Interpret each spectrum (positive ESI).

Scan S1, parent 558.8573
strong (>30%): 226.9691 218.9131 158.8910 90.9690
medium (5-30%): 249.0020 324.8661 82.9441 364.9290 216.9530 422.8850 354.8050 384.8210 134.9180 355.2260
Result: Likely inorganic or metal-containing ion. It comes off at 445 s.

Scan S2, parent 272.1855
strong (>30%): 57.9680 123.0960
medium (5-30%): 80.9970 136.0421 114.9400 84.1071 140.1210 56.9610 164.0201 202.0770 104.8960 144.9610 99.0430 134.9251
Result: The ion is C14H26NO4+. A better scan would help confirm this. Much of the strong signal is not assigned to this ion. It comes off at 445 s.

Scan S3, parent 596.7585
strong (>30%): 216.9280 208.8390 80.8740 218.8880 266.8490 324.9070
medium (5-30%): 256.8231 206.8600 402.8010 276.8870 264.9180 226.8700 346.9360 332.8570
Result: Likely inorganic or metal-containing ion. It comes off at 445 s.

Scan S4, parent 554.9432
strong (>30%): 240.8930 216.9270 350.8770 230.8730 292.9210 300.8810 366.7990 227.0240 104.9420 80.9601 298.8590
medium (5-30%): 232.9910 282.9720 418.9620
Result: Likely inorganic or metal-containing ion. It comes off at 445 s.

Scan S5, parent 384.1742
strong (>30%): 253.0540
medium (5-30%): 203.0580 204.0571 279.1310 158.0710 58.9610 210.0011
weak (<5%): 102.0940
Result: Tentative composition C21H26N3O2S+. It comes off at 445 s.
Peak formulas, by exact mass: 158.0710 C9H8N3+; 204.0571 C15H8O+•; 253.0540 C15H11NOS+•

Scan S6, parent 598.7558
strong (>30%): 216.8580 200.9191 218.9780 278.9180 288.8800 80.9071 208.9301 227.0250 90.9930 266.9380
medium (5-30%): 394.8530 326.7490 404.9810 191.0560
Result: Likely inorganic or metal-containing ion. It comes off at 445 s.

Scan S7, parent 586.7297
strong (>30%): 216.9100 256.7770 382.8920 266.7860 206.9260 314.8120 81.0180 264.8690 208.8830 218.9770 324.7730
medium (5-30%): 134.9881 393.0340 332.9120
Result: Likely inorganic or metal-containing ion. It comes off at 446 s.

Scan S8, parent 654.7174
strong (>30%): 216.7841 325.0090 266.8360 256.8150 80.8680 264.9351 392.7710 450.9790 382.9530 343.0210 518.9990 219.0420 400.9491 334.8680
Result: Likely inorganic or metal-containing ion. It comes off at 446 s.

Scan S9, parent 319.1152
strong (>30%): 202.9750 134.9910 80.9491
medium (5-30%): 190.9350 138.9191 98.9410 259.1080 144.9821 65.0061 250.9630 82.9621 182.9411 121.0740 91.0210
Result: Tentative composition C15H20NaO6+. Much of the strong signal is not assigned to this ion. It comes off at 446 s.

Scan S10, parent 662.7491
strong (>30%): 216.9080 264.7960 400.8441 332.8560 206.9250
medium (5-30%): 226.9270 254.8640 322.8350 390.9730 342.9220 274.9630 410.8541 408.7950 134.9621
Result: Likely inorganic or metal-containing ion. It comes off at 446 s.

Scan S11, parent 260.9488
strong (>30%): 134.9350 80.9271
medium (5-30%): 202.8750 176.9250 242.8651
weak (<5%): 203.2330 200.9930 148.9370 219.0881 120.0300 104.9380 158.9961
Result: Likely inorganic or metal-containing ion. It comes off at 446 s.

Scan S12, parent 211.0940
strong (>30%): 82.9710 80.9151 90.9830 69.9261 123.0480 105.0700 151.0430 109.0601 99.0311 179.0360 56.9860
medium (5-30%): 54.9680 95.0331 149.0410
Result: Tentative composition C9H16NaO4+. Much of the strong signal is not assigned to this ion. It comes off at 446 s.

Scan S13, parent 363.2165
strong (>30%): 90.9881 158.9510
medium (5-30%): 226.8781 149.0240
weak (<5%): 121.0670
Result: Tentative composition C21H31O5+. Much of the strong signal is not assigned to this ion. It comes off at 446 s.

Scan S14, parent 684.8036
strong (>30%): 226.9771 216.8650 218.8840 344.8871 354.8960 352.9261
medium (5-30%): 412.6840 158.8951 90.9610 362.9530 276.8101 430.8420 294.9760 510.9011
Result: Likely inorganic or metal-containing ion. It comes off at 446 s.

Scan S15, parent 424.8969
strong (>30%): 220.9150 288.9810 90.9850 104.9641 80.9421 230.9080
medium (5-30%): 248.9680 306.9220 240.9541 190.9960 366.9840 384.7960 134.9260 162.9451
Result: Likely inorganic or metal-containing ion. It comes off at 446 s.

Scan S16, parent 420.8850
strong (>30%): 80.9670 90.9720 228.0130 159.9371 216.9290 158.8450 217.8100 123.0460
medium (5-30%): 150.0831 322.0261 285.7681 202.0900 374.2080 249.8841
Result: Likely inorganic or metal-containing ion. A better scan would help confirm this. It comes off at 446 s.

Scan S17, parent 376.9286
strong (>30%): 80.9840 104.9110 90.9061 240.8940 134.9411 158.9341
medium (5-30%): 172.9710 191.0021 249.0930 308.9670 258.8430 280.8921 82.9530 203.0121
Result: Likely inorganic or metal-containing ion. It comes off at 446 s.

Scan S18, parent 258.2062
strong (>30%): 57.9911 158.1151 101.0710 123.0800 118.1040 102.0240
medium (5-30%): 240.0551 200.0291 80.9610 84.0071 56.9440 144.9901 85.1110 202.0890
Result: Tentative composition C14H28NO3+. It comes off at 446 s.

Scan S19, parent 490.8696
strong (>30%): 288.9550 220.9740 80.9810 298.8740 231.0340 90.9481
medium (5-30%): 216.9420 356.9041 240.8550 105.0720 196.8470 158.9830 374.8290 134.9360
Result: Likely inorganic or metal-containing ion. It comes off at 446 s.

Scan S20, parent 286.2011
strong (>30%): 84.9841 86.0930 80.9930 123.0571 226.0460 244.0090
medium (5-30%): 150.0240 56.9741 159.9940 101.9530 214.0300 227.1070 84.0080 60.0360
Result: Tentative composition C15H28NO4+. Much of the strong signal is not assigned to this ion. It comes off at 447 s.

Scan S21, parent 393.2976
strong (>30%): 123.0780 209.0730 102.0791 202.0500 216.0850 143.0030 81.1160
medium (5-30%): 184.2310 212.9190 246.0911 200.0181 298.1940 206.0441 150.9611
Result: Unassigned. It comes off at 447 s.

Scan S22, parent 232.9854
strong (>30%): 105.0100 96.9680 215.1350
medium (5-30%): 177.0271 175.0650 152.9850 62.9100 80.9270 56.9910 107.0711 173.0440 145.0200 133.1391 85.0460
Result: Unassigned. It comes off at 447 s.

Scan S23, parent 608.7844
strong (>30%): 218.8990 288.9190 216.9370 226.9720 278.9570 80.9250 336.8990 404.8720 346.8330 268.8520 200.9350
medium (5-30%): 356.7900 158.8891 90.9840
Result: Likely inorganic or metal-containing ion. It comes off at 447 s.

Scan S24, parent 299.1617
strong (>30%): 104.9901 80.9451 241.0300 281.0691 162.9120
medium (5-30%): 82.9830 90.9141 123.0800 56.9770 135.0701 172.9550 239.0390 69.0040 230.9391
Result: No annotation. It comes off at 447 s.

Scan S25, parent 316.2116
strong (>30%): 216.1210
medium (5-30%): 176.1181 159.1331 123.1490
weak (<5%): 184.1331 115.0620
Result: Tentative composition C16H30NO5+. A better scan would help confirm this. It comes off at 447 s.

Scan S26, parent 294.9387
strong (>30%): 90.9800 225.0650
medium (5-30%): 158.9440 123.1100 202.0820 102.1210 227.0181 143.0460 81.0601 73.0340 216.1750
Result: Probably not a sample metabolite as such: salt cluster ion, C4O4F6Na3+. A better scan would help confirm this. It comes off at 447 s.

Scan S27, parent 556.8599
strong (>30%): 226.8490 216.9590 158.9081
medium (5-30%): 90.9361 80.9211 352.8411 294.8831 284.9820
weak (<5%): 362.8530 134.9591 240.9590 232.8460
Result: Likely inorganic or metal-containing ion. It comes off at 447 s.

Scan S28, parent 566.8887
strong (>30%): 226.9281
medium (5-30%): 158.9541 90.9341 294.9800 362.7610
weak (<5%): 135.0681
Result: Likely inorganic or metal-containing ion. It comes off at 447 s.

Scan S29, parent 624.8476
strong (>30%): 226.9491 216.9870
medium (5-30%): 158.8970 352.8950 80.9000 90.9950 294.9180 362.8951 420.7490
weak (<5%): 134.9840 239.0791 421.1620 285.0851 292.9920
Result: Likely inorganic or metal-containing ion. It comes off at 447 s.

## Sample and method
Organism or sample type: Homo sapiens
Acquired on: Orbitrap Eclipse
Material: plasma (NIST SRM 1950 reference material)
Method: MS/MS in quadrupole linear ion trap
Project: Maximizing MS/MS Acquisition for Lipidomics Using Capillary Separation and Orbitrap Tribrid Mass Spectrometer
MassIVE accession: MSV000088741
